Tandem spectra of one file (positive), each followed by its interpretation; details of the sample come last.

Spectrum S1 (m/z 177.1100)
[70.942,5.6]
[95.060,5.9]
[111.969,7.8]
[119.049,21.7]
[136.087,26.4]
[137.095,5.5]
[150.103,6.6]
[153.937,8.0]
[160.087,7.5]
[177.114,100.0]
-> No annotation. Retention time: 8.3 min.

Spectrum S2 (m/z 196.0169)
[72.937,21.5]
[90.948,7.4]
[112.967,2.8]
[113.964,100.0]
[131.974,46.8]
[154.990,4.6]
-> Likely inorganic or metal-containing ion. Retention time: 8.3 min.

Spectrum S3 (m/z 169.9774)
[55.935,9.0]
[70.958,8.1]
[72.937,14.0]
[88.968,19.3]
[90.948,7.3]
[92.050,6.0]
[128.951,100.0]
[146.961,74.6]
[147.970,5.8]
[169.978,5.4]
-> Likely inorganic or metal-containing ion. Retention time: 8.4 min.

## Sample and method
Source given for the study: C57BL/6N
Acquired on: Q Exactive
Latitude and longitude as deposited: 42.06 N, 87.67 W
Method: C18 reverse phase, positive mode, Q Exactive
Extract: methanol-water (1:1)
Time: surgery
Material: drinking water
Dataset: ONR Primary - Stool
Keywords: sleep, GNPS, ONR, Stool, Metabolomics
